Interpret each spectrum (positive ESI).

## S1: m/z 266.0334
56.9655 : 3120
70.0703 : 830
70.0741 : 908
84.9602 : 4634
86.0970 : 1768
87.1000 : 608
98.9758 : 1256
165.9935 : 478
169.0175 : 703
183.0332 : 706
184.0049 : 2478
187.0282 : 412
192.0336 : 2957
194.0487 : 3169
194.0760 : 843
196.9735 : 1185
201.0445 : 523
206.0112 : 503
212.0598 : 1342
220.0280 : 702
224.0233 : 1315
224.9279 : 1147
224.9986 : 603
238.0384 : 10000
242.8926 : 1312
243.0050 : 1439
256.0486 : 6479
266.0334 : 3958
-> Reads as calcium adduct ion (CaC10H12NO5+). Estimated probability 0.89. Elutes at 0.5 min.

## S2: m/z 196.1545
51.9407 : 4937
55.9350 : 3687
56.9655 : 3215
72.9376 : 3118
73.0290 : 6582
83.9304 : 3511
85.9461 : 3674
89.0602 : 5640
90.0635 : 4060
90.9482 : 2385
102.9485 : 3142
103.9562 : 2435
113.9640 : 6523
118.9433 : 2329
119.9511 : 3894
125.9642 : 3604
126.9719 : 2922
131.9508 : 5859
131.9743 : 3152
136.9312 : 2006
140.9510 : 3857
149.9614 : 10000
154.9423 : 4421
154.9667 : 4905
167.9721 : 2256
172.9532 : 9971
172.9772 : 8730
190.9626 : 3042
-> Tentative composition C8H22NO4+. This spectrum alone may not be enough to confirm it. Some main peaks are unassigned, so the spectrum may be mixed. Elutes at 0.6 min.

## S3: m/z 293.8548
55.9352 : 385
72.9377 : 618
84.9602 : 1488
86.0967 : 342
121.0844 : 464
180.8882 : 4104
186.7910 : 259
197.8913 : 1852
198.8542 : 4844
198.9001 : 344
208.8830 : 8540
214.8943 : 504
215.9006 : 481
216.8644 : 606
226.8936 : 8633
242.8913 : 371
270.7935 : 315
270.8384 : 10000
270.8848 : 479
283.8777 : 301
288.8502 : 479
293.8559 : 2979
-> Reads as inorganic or metal-containing ion. Estimated probability 0.80. Elutes at 0.7 min.

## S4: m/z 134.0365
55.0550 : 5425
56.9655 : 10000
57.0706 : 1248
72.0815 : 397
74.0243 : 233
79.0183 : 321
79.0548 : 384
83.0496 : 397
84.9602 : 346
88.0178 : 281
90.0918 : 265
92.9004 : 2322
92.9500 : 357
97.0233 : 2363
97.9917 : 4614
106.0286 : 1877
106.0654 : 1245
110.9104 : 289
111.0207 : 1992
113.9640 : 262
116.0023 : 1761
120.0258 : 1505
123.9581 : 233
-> Fragments with one fitting formula: 57.0706 C4H9+, 55.0550 C4H7+. No confident formula. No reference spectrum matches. Elutes at 1.1 min.

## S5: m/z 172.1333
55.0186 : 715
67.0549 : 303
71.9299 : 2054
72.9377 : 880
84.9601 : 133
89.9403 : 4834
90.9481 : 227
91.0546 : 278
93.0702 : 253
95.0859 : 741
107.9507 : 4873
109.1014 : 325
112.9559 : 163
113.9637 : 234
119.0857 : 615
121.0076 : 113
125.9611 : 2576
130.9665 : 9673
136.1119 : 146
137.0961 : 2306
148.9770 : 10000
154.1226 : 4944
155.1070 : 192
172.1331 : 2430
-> The ion is C9H18NO2+. Some main peaks are unassigned, so the spectrum may be mixed. Elutes at 1.5 min.

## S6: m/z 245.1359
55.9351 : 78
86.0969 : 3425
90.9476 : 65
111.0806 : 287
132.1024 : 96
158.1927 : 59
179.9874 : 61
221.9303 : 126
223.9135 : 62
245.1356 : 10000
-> Fragments with one fitting formula: 86.0969 C5H12N+. Often a marker: 86.0969 (leucine or isoleucine immonium); isomers are possible. No confident formula. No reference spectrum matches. Elutes at 2.8 min.

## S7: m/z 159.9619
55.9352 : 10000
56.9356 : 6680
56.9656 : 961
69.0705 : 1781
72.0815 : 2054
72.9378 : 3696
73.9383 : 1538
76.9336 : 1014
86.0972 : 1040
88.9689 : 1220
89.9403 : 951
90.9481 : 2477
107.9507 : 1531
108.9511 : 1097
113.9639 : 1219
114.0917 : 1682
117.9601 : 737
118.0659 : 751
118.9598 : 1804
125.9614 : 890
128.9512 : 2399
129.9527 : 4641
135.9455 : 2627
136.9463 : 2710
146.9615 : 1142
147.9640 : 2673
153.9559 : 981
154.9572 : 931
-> Reads as inorganic or metal-containing ion. Estimated probability 0.80. Elutes at 3.9 min.

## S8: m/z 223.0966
71.0498 : 303
73.0290 : 536 (C3H5O2+)
79.0546 : 155
89.0602 : 201
93.0704 : 128
95.0859 : 144
107.0857 : 119
121.0287 : 179
135.0441 : 181
135.0805 : 152
139.0390 : 635 (C7H7O3+ (C5H8O lost))
152.0468 : 125
153.0546 : 531 (C8H9O3+ (C4H6O lost))
158.9697 : 194
163.0753 : 839 (C10H11O2+ (C2H4O2 lost))
174.9850 : 125
176.9806 : 2791
181.0859 : 10000 (C10H13O3+ (C2H2O lost))
181.9857 : 249
194.9912 : 347
199.9967 : 2209
-> The ion is C12H15O4+. Estimated probability 1.00. Elutes at 4.9 min.
Chance of each structure for C12H16O5 [M+H-H2O]+: CMPF, CCCc1oc(CCC(=O)O)c(C(=O)O)c1C, p=0.30; not listed, p=0.70

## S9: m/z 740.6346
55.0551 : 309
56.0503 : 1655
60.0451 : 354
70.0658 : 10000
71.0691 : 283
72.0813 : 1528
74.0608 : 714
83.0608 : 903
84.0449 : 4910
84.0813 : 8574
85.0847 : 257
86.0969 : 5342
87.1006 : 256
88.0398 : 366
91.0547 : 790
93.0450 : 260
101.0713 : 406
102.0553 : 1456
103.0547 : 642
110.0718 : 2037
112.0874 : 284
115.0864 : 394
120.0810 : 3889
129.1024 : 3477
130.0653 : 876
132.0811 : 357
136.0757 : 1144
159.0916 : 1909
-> Fragments with one fitting formula: 159.0916 C10H11N2+, 130.0653 C9H8N+, 120.0810 C8H10N+, 110.0718 C5H8N3+, 103.0547 C8H7+, 102.0553 C4H8NO2+, 91.0547 C7H7+, 86.0969 C5H12N+, 84.0813 C5H10N+, 84.0449 C4H6NO+, 83.0608 C4H7N2+, 74.0608 C3H8NO+, 72.0813 C4H10N+, 70.0658 C4H8N+, 56.0503 C3H6N+. Often a marker: 159.0916 (tryptophan immonium), 120.0810 (phenylalanine immonium), 110.0718 (histidine immonium); isomers are possible. No confident formula. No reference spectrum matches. Elutes at 5.0 min.

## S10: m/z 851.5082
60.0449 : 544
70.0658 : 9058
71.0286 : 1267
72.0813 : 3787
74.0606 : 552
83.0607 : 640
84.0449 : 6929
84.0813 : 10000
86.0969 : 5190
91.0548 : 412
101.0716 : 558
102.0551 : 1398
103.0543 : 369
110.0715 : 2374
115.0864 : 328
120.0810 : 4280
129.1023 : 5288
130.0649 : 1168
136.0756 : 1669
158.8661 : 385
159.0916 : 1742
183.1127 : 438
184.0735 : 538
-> Fragments with one fitting formula: 159.0916 C10H11N2+, 130.0649 C9H8N+, 120.0810 C8H10N+, 110.0715 C5H8N3+, 102.0551 C4H8NO2+, 101.0716 C4H9N2O+, 86.0969 C5H12N+, 84.0813 C5H10N+, 84.0449 C4H6NO+, 83.0607 C4H7N2+, 74.0606 C3H8NO+, 72.0813 C4H10N+, 70.0658 C4H8N+, 60.0449 C2H6NO+. Often a marker: 159.0916 (tryptophan immonium), 120.0810 (phenylalanine immonium), 110.0715 (histidine immonium); isomers are possible. No confident formula. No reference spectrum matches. Elutes at 5.2 min.

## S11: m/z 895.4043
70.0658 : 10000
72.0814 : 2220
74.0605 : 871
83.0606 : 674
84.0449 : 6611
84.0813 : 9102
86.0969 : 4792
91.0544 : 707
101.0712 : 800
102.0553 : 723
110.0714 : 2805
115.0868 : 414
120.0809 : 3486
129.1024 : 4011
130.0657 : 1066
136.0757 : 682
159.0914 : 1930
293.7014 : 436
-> Fragments with one fitting formula: 159.0914 C10H11N2+, 130.0657 C9H8N+, 120.0809 C8H10N+, 110.0714 C5H8N3+, 102.0553 C4H8NO2+, 101.0712 C4H9N2O+, 91.0544 C7H7+, 86.0969 C5H12N+, 84.0813 C5H10N+, 84.0449 C4H6NO+, 83.0606 C4H7N2+, 74.0605 C3H8NO+, 72.0814 C4H10N+, 70.0658 C4H8N+. Often a marker: 159.0914 (tryptophan immonium), 120.0809 (phenylalanine immonium), 110.0714 (histidine immonium); isomers are possible. No confident formula. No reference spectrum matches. Elutes at 5.3 min.

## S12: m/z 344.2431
55.0551 : 942 (C4H7+)
57.0343 : 1565 (C3H5O+)
67.0549 : 2052 (C5H7+)
69.0707 : 1909 (C5H9+)
71.0498 : 913 (C4H7O+)
79.0548 : 3962 (C6H7+)
81.0341 : 1864 (C5H5O+)
81.0705 : 6055 (C6H9+)
89.0604 : 645
91.0548 : 1672 (C7H7+)
93.0702 : 2991 (C7H9+)
95.0496 : 1528 (C6H7O+)
95.0860 : 2322 (C7H11+)
97.0653 : 969 (C6H9O+)
99.0809 : 2905 (C6H11O+)
105.0702 : 911 (C8H9+)
107.0495 : 774 (C7H7O+)
107.0859 : 883 (C8H11+)
109.0652 : 2339 (C7H9O+)
109.1016 : 761 (C8H13+)
119.0856 : 956 (C9H11+)
121.1016 : 906 (C9H13+)
123.0806 : 2440 (C8H11O+)
131.0856 : 820 (C10H11+)
139.1120 : 730 (C9H15O+)
221.1549 : 797
240.2312 : 3279
241.2359 : 10000
-> C18H34NO5+; most likely C18H30O5 as [M+NH4]+. No structure assigned. Estimated probability 0.96. Elutes at 5.4 min.

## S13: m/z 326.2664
56.9654 : 397
73.0289 : 385
143.0547 : 424
144.0631 : 10000 (C4H11NNaO3+)
157.0203 : 436
281.2330 : 837
282.2408 : 2096 (C15H33NNaO2+ (C2H4O lost))
326.2660 : 2937 (C17H37NNaO3+ precursor)
-> Tentatively N,N-bis(2-hydroxyethyl)tridecan-1-amine oxide, CCCCCCCCCCCCC[N+]([O-])(CCO)CCO or a related isomer (C17H37NO3, [M+Na]+). Class: Organonitrogen compounds. Another ion of the same compound would help confirm this. Estimated probability 0.50. Elutes at 5.6 min.

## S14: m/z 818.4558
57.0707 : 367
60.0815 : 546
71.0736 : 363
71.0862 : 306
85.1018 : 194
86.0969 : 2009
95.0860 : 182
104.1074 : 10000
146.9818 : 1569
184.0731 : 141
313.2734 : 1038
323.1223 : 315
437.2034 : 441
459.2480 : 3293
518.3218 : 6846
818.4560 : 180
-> Fragments with one fitting formula: 104.1074 C5H14NO+, 86.0969 C5H12N+, 60.0815 C3H10N+. Often a marker: 104.1074 (choline); isomers are possible. No confident formula. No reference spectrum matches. Elutes at 6.6 min.

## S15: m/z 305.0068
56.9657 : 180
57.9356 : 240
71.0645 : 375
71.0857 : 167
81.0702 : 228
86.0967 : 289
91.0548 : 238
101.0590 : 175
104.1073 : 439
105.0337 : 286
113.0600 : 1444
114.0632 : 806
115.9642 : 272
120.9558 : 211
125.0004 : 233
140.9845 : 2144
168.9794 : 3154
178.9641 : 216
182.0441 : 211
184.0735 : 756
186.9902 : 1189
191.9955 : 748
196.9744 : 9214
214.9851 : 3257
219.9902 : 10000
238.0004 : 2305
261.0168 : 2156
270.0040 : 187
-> Neutral losses: CO2 to 261.0168. Fragments with one fitting formula: 113.0600 C6H9O2+. No confident formula. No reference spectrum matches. Elutes at 6.7 min.

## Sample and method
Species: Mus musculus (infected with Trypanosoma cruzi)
Mass spectrometer: Q Exactive
Study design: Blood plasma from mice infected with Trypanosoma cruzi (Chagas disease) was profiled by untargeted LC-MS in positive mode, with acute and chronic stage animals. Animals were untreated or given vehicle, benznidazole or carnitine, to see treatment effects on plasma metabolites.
Extract: methanol (100%)
Run type: standard
Material: blood plasma
Method: polar C18, positive mode, Q Exactive
Project: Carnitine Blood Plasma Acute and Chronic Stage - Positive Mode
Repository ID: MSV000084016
